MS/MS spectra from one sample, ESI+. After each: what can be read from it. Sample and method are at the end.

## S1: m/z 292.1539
mz[72.0811]=178(C4H10N+)  mz[73.0845]=53  mz[81.0704]=28  mz[97.1010]=23  mz[101.0599]=152(C5H9O2+ loss of C11H13NO2)
mz[114.0553]=38  mz[172.1330]=37  mz[173.1365]=47  mz[175.0392]=27  mz[199.1127]=33
mz[221.0451]=108  mz[224.9844]=25  mz[227.9396]=32  mz[229.0864]=31  mz[232.9291]=109
mz[245.1170]=29  mz[247.0968]=1000(C14H15O4+ loss of C2H7N)  mz[248.1006]=99  mz[250.9380]=41  mz[275.0922]=210
mz[278.7545]=25
Call: Tentative composition C16H22NO4+. RT = 3.9 min

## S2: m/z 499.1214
mz[57.9638]=40  mz[197.0806]=325(C10H13O4+)  mz[259.0577]=178(C12H12NaO5+)  mz[264.1575]=471  mz[322.0477]=59
mz[337.0677]=446(C17H14NaO6+ loss of C6H10O5)  mz[499.1213]=1000(precursor)
Call: Likely formula C23H24O11 ([M+Na]+, ion C23H24NaO11+). RT = 3.9 min

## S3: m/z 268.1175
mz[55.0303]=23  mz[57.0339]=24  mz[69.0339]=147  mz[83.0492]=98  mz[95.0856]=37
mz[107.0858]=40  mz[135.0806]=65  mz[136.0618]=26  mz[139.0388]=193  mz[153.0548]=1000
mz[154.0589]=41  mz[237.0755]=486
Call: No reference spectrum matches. Candidate ion formulas, none certain: C13H18NO5+ 0.90. If C13H18NO5+: peaks explained: 237.0755 C12H13O5+, 153.0548 C8H9O3+, 139.0388 C7H7O3+, 135.0806 C9H11O+, 107.0858 C8H11+, 83.0492 C5H7O+, 69.0339 C4H5O+. Mass differences fit CH5N to 237.0755. RT = 3.9 min

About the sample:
MS platform: Q-Exactive plus
Study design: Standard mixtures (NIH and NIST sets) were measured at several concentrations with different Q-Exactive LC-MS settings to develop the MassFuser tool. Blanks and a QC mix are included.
Method: MS1 resolution 35K, TOP4
Material: NIH standard mixture
Dose: concentration level 1
Run type: standard
Title: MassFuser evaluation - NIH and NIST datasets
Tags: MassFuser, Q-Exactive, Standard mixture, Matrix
